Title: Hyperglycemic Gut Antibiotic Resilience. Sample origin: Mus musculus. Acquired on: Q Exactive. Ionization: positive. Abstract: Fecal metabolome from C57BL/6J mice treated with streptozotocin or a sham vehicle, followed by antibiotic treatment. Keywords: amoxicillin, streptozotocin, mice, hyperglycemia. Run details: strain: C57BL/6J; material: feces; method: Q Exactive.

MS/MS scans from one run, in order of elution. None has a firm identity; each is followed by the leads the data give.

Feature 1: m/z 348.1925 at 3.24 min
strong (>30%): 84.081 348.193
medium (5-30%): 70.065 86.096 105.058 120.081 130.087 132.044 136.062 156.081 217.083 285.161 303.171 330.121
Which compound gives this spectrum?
Ranked ion formulas (unconfirmed): C18H26N3O4+ (83% of fragment height). Precursor loses CH3NO to 303.171. Fragments with one fitting formula: 156.081 C11H10N+, 136.062 C5H6N5+, 130.087 C6H12NO2+, 120.081 C8H10N+, 86.096 C5H12N+, 84.081 C5H10N+, 70.065 C4H8N+. Commonly read as 120.081 (phenylalanine immonium), 86.096 (leucine or isoleucine immonium), 84.081 (lysine or pipecolate immonium), though other structures fit.

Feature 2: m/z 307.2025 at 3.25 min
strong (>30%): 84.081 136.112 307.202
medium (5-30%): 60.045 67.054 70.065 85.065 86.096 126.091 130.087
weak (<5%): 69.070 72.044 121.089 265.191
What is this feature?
Best ion formula, uncertain: C17H27N2O3+. The call may need more than this one scan. Estimated probability 0.67.
Peak formulas, by exact mass: m/z 60.045 C2H6NO+; m/z 67.054 C5H7+; m/z 69.070 C5H9+; m/z 70.065 C4H8N+; m/z 84.081 C5H10N+; m/z 85.065 C5H9O+; m/z 86.096 C5H12N+; m/z 126.091 C7H12NO+; m/z 130.087 C6H12NO2+; m/z 136.112 C9H14N+; m/z 265.191 C15H25N2O2+; m/z 307.202 C17H27N2O3+ precursor

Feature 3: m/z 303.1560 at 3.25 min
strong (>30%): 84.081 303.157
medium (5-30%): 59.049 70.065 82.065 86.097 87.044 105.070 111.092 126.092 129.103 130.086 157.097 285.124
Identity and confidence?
Ranked ion formulas (unconfirmed): C13H23N2O6+ (88% of fragment height). If right, neutral C13H22N2O6, [M+H]+. Assuming C13H23N2O6+: fragments: 157.097 C7H13N2O2+, 130.086 C6H12NO2+, 129.103 C6H13N2O+, 126.092 C7H12NO+, 111.092 C6H11N2+, 105.070 C8H9+, 87.044 C4H7O2+, 86.097 C5H12N+, 84.081 C5H10N+, 82.065 C5H8N+, 70.065 C4H8N+, 59.049 C3H7O+.

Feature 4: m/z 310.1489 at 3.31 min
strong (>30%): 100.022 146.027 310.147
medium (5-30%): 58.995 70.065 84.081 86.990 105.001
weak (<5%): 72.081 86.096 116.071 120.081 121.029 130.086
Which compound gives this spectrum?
Ranked ion formulas (unconfirmed): C16H24NO3S+ (92% of fragment height). Fragments with one fitting formula: 116.071 C5H10NO2+, 86.096 C5H12N+, 84.081 C5H10N+, 70.065 C4H8N+. Commonly read as 84.081 (lysine or pipecolate immonium), 70.065 (proline immonium), though other structures fit.

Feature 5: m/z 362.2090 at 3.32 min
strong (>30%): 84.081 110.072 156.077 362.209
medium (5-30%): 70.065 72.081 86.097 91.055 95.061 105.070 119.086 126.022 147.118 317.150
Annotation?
Ranked ion formulas (unconfirmed): C19H28N3O4+ (100% of fragment height). If right, neutral C19H27N3O4, [M+H]+. Assuming C19H28N3O4+: fragments: 317.150 C17H21N2O4+, 156.077 C6H10N3O2+, 147.118 C11H15+, 119.086 C9H11+, 110.072 C5H8N3+, 105.070 C8H9+, 95.061 C5H7N2+, 91.055 C7H7+, 86.097 C5H12N+, 84.081 C5H10N+, 72.081 C4H10N+, 70.065 C4H8N+.

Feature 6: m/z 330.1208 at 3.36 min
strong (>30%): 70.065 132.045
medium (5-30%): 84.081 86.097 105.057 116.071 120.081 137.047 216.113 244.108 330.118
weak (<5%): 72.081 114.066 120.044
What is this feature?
C15H16N5O4+; most likely C15H15N5O4 as [M+H]+. No structure assigned. Estimated probability 0.76.
Peak formulas, by exact mass: m/z 70.065 C4H8N+; m/z 72.081 C4H10N+; m/z 84.081 C5H10N+; m/z 105.057 C7H7N+•; m/z 116.071 C5H10NO2+; m/z 120.044 C7H6NO+; m/z 120.081 C8H10N+; m/z 132.045 C8H6NO+; m/z 216.113 C12H14N3O+; m/z 244.108 C13H14N3O2+; m/z 330.118 C15H16N5O4+ precursor

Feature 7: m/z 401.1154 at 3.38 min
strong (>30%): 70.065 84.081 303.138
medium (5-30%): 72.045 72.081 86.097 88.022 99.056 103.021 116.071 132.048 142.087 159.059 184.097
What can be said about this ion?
Tentatively S-acetylphosphopantotheine, CC(=O)SCCNC(=O)CCNC(=O)C(O)C(C)(C)COP(=O)(O)O (C13H25N2O8PS, [M+H]+). Likely class: Carboxylic acids and derivatives. Estimated probability 0.57.
Peak formulas, by exact mass: m/z 70.065 C4H8N+; m/z 72.045 C3H6NO+; m/z 72.081 C4H10N+; m/z 84.081 C5H10N+; m/z 86.097 C5H12N+; m/z 88.022 C3H6NS+; m/z 99.056 C4H7N2O+; m/z 103.021 C4H7OS+; m/z 116.071 C5H10NO2+; m/z 132.048 C5H10NOS+; m/z 142.087 C7H12NO2+; m/z 159.059 C6H11N2OS+; m/z 184.097 C9H14NO3+; m/z 303.138 C13H23N2O4S+
Structure candidates for C13H25N2O8PS [M+H]+, most likely first: S-acetylphosphopantotheine, CC(=O)SCCNC(=O)CCNC(=O)C(O)C(C)(C)COP(=O)(O)O, p=0.57; none of these, p=0.43

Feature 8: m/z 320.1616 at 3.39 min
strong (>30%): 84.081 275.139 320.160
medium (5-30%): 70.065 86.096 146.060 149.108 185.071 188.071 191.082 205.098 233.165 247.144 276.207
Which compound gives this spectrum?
Best ion formula, uncertain: C16H22N3O4+. This ion alone may not settle the call. Estimated probability 0.58.
Peak formulas, by exact mass: m/z 70.065 C4H8N+; m/z 84.081 C5H10N+; m/z 86.096 C5H12N+; m/z 146.060 C9H8NO+; m/z 149.108 C9H13N2+; m/z 185.071 C11H9N2O+; m/z 188.071 C11H10NO2+; m/z 191.082 C10H11N2O2+; m/z 205.098 C11H13N2O2+; m/z 233.165 C14H21N2O+; m/z 247.144 C14H19N2O2+; m/z 275.139 C15H19N2O3+; m/z 320.160 C16H22N3O4+ precursor

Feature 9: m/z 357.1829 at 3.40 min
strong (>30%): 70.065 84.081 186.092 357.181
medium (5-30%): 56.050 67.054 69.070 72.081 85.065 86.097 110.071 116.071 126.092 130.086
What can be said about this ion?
Best ion formula, uncertain: C20H25N2O4+. Estimated probability 0.74.
Peak formulas, by exact mass: m/z 56.050 C3H6N+; m/z 67.054 C5H7+; m/z 69.070 C5H9+; m/z 70.065 C4H8N+; m/z 72.081 C4H10N+; m/z 84.081 C5H10N+; m/z 85.065 C5H9O+; m/z 86.097 C5H12N+; m/z 116.071 C5H10NO2+; m/z 126.092 C7H12NO+; m/z 130.086 C6H12NO2+; m/z 186.092 C12H12NO+; m/z 357.181 C20H25N2O4+ precursor
Structure candidates for C20H24N2O4 [M+H]+, most likely first: Cc1coc2c(O)cc3c(c12)OC1(N2CCCCC2)C(=O)NCCCC31, p=0.11; none of these, p=0.89

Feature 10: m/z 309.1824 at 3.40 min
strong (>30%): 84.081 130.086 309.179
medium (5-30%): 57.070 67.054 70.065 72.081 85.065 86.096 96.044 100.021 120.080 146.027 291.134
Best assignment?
Ranked ion formulas (unconfirmed): C16H25N2O4+ (83% of fragment height). Fragments with one fitting formula: 130.086 C6H12NO2+, 120.080 C8H10N+, 96.044 C5H6NO+, 86.096 C5H12N+, 84.081 C5H10N+, 72.081 C4H10N+, 70.065 C4H8N+, 67.054 C5H7+, 57.070 C4H9+. Commonly read as 84.081 (lysine or pipecolate immonium), 70.065 (proline immonium), though other structures fit.

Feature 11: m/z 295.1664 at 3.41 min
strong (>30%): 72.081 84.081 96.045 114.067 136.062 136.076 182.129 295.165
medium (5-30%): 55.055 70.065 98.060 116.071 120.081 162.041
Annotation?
Tentatively H-Leu-Tyr-OH, CC(C)CC(N)C(=O)NC(Cc1ccc(O)cc1)C(=O)O or a related isomer (C15H22N2O4, [M+H]+). Likely class: Carboxylic acids and derivatives. Estimated probability 0.59.
Peak formulas, by exact mass: m/z 55.055 C4H7+; m/z 70.065 C4H8N+; m/z 72.081 C4H10N+; m/z 84.081 C5H10N+; m/z 96.045 C5H6NO+; m/z 98.060 C5H8NO+; m/z 116.071 C5H10NO2+; m/z 120.081 C8H10N+; m/z 136.076 C8H10NO+; m/z 295.165 C15H23N2O4+ precursor

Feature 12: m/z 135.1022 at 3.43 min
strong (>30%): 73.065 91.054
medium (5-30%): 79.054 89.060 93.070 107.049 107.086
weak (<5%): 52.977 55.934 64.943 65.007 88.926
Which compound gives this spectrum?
Likely 2-(2-Ethoxyethoxy)ethanol, CCOCCOCCO (C6H14O3, [M+H]+). Likely class: Organooxygen compounds. Estimated probability 0.79.
Peak formulas, by exact mass: m/z 73.065 C4H9O+ (piece *CCOCC); m/z 89.060 C4H9O2+
Structure candidates for C6H14O3 [M+H]+, most likely first: 2-(2-Ethoxyethoxy)ethanol, CCOCCOCCO, p=0.79; none of these, p=0.21

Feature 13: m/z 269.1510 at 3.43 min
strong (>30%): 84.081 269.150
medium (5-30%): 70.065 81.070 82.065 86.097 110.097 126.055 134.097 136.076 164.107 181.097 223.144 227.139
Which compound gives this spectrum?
C13H21N2O4+; most likely C13H20N2O4 as [M+H]+. No structure assigned. Estimated probability 0.77.
Peak formulas, by exact mass: m/z 70.065 C4H8N+; m/z 81.070 C6H9+; m/z 82.065 C5H8N+; m/z 84.081 C5H10N+; m/z 86.097 C5H12N+; m/z 110.097 C7H12N+; m/z 126.055 C6H8NO2+; m/z 134.097 C9H12N+; m/z 136.076 C8H10NO+; m/z 164.107 C10H14NO+; m/z 181.097 C9H13N2O2+; m/z 223.144 C12H19N2O2+; m/z 227.139 C11H19N2O3+; m/z 269.150 C13H21N2O4+ precursor
Structure candidates for C13H20N2O4 [M+H]+, most likely first: C#CCCC(=O)NCCCCC(NC(C)=O)C(=O)O (in silico), p=0.11; CC(=O)NC(CCCCNCc1ccco1)C(=O)O, p=0.07; none of these, p=0.82

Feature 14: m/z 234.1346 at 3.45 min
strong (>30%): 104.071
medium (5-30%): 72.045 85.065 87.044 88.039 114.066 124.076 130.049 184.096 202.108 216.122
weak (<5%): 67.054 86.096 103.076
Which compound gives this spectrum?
Tentatively Methyl pantothenate, COC(=O)CCNC(=O)C(O)C(C)(C)CO (C10H19NO5, [M+H]+). Likely class: Carboxylic acids and derivatives. Estimated probability 0.63.
Peak formulas, by exact mass: m/z 67.054 C5H7+; m/z 72.045 C3H6NO+; m/z 85.065 C5H9O+; m/z 86.096 C5H12N+; m/z 87.044 C4H7O2+; m/z 88.039 C3H6NO2+; m/z 103.076 C5H11O2+; m/z 104.071 C4H10NO2+; m/z 124.076 C7H10NO+; m/z 130.049 C5H8NO3+; m/z 184.096 C9H14NO3+; m/z 202.108 C9H16NO4+; m/z 216.122 C10H18NO4+
Structure candidates for C10H19NO5 [M+H]+, most likely first: Methyl pantothenate, COC(=O)CCNC(=O)C(O)C(C)(C)CO, p=0.63; none of these, p=0.37

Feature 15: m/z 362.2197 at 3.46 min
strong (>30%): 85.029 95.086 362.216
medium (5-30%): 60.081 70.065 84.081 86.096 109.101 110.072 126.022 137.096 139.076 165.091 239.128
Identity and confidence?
Best ion formula, uncertain: C17H32NO7+. A better scan would help confirm this. Estimated probability 0.56.
Peak formulas, by exact mass: m/z 60.081 C3H10N+; m/z 70.065 C4H8N+; m/z 84.081 C5H10N+; m/z 85.029 C4H5O2+; m/z 86.096 C5H12N+; m/z 95.086 C7H11+; m/z 109.101 C8H13+; m/z 137.096 C9H13O+; m/z 139.076 C8H11O2+; m/z 165.091 C10H13O2+; m/z 362.216 C17H32NO7+ precursor

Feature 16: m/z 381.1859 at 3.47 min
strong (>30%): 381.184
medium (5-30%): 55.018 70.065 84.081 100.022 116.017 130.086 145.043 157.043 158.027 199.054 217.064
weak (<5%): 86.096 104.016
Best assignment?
Ranked ion formulas (unconfirmed): C19H29N2O4S+ (100% of fragment height). Fragments with one fitting formula: 130.086 C6H12NO2+, 86.096 C5H12N+, 84.081 C5H10N+, 70.065 C4H8N+, 55.018 C3H3O+. Commonly read as 84.081 (lysine or pipecolate immonium), 70.065 (proline immonium), though other structures fit.

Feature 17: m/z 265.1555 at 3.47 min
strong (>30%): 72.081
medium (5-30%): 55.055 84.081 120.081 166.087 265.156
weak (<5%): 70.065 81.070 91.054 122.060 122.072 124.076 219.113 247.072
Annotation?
[M+H]+ of C14H20N2O3; probably Valylphenylalanine, CC(C)C(N)C(=O)NC(Cc1ccccc1)C(=O)O or a near isomer. Likely class: Carboxylic acids and derivatives. Estimated probability 0.75.
Peak formulas, by exact mass: m/z 55.055 C4H7+; m/z 72.081 C4H10N+; m/z 84.081 C5H10N+; m/z 120.081 C8H10N+; m/z 166.087 C9H12NO2+; m/z 265.156 C14H21N2O3+ precursor
Structure candidates for C14H20N2O3 [M+H]+, most likely first: Valylphenylalanine, CC(C)C(N)C(=O)NC(Cc1ccccc1)C(=O)O, p=0.75; none of these, p=0.25

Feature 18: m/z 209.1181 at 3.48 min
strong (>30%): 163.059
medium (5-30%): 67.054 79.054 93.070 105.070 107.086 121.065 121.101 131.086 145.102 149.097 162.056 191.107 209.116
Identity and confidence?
Ion formula C12H17O3+; adduct and structure open.

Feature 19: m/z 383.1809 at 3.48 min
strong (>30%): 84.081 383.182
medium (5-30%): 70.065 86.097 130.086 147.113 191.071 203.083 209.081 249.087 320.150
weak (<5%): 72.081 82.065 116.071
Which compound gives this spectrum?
C18H27N2O7+; most likely C18H26N2O7 as [M+H]+. No structure assigned. Likely class: Carboxylic acids and derivatives. Estimated probability 0.70.
Peak formulas, by exact mass: m/z 70.065 C4H8N+; m/z 84.081 C5H10N+; m/z 86.097 C5H12N+; m/z 130.086 C6H12NO2+; m/z 147.113 C6H15N2O2+; m/z 191.071 C11H11O3+; m/z 203.083 C11H11N2O2+; m/z 209.081 C11H13O4+; m/z 249.087 C12H13N2O4+; m/z 320.150 C17H22NO5+; m/z 383.182 C18H27N2O7+ precursor

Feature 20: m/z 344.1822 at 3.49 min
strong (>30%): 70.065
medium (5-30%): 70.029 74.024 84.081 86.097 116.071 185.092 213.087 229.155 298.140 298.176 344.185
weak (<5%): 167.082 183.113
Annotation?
Tentatively Asp-Pro-Ile, CCC(C)C(NC(=O)C1CCCN1C(=O)C(N)CC(=O)O)C(=O)O or a related isomer (C15H25N3O6, [M+H]+). Estimated probability 0.51.
Peak formulas, by exact mass: m/z 70.029 C3H4NO+; m/z 70.065 C4H8N+; m/z 74.024 C2H4NO2+; m/z 84.081 C5H10N+; m/z 86.097 C5H12N+; m/z 116.071 C5H10NO2+; m/z 167.082 C8H11N2O2+; m/z 185.092 C8H13N2O3+; m/z 213.087 C9H13N2O4+; m/z 229.155 C11H21N2O3+; m/z 298.140 C13H20N3O5+; m/z 298.176 C14H24N3O4+; m/z 344.185 C15H26N3O6+ precursor
Structure candidates for C15H25N3O6 [M+H]+, most likely first: Asp-Pro-Ile, CCC(C)C(NC(=O)C1CCCN1C(=O)C(N)CC(=O)O)C(=O)O, p=0.25; Asp-Pro-Leu, CC(C)CC(NC(=O)C1CCCN1C(=O)C(N)CC(=O)O)C(=O)O, p=0.05; Asp-Ile-Pro, CCC(C)C(NC(=O)C(N)CC(=O)O)C(=O)N1CCCC1C(=O)O, p=0.04; Pro-Asp-Ile, CCC(C)C(NC(=O)C(CC(=O)O)NC(=O)C1CCCN1)C(=O)O, p=0.03; none of these, p=0.63

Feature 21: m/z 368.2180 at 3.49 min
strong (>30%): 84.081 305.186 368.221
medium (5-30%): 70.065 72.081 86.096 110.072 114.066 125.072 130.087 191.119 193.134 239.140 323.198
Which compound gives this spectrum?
Ranked ion formulas (unconfirmed): C18H30N3O5+ (89% of fragment height). Fragments with one fitting formula: 130.087 C6H12NO2+, 125.072 C6H9N2O+, 114.066 C4H8N3O+, 86.096 C5H12N+, 84.081 C5H10N+, 72.081 C4H10N+, 70.065 C4H8N+. Commonly read as 86.096 (leucine or isoleucine immonium), 84.081 (lysine or pipecolate immonium), 70.065 (proline immonium), though other structures fit.

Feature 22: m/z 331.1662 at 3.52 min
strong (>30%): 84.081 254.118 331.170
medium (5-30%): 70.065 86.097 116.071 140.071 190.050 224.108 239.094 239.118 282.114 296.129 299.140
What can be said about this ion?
C18H23N2O4+; most likely C18H22N2O4 as [M+H]+. No structure assigned. A better scan would help confirm this. Estimated probability 0.75.
Peak formulas, by exact mass: m/z 70.065 C4H8N+; m/z 84.081 C5H10N+; m/z 86.097 C5H12N+; m/z 116.071 C5H10NO2+; m/z 140.071 C7H10NO2+; m/z 190.050 C10H8NO3+; m/z 224.108 C15H14NO+; m/z 239.094 C15H13NO2+•; m/z 239.118 C15H15N2O+; m/z 254.118 C16H16NO2+; m/z 282.114 C17H16NO3+; m/z 296.129 C18H18NO3+; m/z 299.140 C17H19N2O3+; m/z 331.170 C18H23N2O4+ precursor

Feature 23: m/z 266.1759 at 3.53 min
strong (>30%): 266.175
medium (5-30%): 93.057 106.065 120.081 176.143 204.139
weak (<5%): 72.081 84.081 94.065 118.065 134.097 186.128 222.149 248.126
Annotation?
Best ion formula, uncertain: C15H24NO3+. Estimated probability 0.70.
Peak formulas, by exact mass: m/z 72.081 C4H10N+; m/z 84.081 C5H10N+; m/z 93.057 C6H7N+•; m/z 94.065 C6H8N+; m/z 106.065 C7H8N+; m/z 118.065 C8H8N+; m/z 120.081 C8H10N+; m/z 134.097 C9H12N+; m/z 176.143 C12H18N+; m/z 186.128 C13H16N+; m/z 204.139 C13H18NO+; m/z 222.149 C13H20NO2+; m/z 266.175 C15H24NO3+ precursor

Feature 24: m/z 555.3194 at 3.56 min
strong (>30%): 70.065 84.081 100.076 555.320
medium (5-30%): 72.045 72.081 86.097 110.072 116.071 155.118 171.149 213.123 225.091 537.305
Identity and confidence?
Ranked ion formulas (unconfirmed): C30H43N4O6+ (90% of fragment height). Fragments with one fitting formula: 171.149 C9H19N2O+, 155.118 C8H15N2O+, 116.071 C5H10NO2+, 110.072 C5H8N3+, 100.076 C5H10NO+, 86.097 C5H12N+, 84.081 C5H10N+, 72.081 C4H10N+, 72.045 C3H6NO+, 70.065 C4H8N+. Commonly read as 86.097 (leucine or isoleucine immonium), 84.081 (lysine or pipecolate immonium), 70.065 (proline immonium), though other structures fit.

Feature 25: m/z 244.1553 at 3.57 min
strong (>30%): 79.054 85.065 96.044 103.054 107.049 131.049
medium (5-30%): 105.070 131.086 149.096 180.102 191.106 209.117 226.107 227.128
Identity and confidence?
Best ion formula, uncertain: C12H22NO4+. Estimated probability 0.53.
Peak formulas, by exact mass: m/z 79.054 C6H7+; m/z 85.065 C5H9O+; m/z 103.054 C8H7+; m/z 105.070 C8H9+; m/z 107.049 C7H7O+; m/z 131.049 C9H7O+; m/z 131.086 C10H11+; m/z 149.096 C10H13O+; m/z 180.102 C10H14NO2+; m/z 191.106 C12H15O2+; m/z 209.117 C12H17O3+; m/z 227.128 C12H19O4+

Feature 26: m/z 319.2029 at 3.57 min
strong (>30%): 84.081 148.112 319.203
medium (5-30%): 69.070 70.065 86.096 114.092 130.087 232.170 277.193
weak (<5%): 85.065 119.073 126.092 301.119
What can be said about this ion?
Ranked ion formulas (unconfirmed): C18H27N2O3+ (85% of fragment height). Fragments with one fitting formula: 148.112 C10H14N+, 130.087 C6H12NO2+, 126.092 C7H12NO+, 114.092 C6H12NO+, 86.096 C5H12N+, 85.065 C5H9O+, 84.081 C5H10N+, 70.065 C4H8N+, 69.070 C5H9+. Commonly read as 86.096 (leucine or isoleucine immonium), 84.081 (lysine or pipecolate immonium), though other structures fit.

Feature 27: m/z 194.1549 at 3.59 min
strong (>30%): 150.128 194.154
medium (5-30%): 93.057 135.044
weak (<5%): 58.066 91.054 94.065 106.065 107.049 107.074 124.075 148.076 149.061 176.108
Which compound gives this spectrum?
Ranked ion formulas (unconfirmed): C12H20NO+ (66% of fragment height). If right, neutral C12H19NO, [M+H]+. Assuming C12H20NO+: peaks explained: 150.128 C10H16N+, 106.065 C7H8N+, 91.054 C7H7+, 58.066 C3H8N+.

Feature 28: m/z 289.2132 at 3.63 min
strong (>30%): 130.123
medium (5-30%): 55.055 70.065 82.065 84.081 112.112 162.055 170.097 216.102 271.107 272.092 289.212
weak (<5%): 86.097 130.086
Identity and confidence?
C14H29N2O4+; most likely C14H28N2O4 as [M+H]+. No structure assigned. Likely class: Carboxylic acids and derivatives. Estimated probability 0.77.
Peak formulas, by exact mass: m/z 55.055 C4H7+; m/z 70.065 C4H8N+; m/z 82.065 C5H8N+; m/z 84.081 C5H10N+; m/z 86.097 C5H12N+; m/z 112.112 C7H14N+; m/z 130.086 C6H12NO2+; m/z 130.123 C7H16NO+; m/z 289.212 C14H29N2O4+ precursor

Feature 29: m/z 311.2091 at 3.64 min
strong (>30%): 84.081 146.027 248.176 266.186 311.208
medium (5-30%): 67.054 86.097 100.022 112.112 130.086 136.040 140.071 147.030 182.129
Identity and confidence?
Fragments with one fitting formula: 140.071 C7H10NO2+, 130.086 C6H12NO2+, 112.112 C7H14N+, 86.097 C5H12N+, 84.081 C5H10N+, 67.054 C5H7+. Commonly read as 84.081 (lysine or pipecolate immonium), though other structures fit.
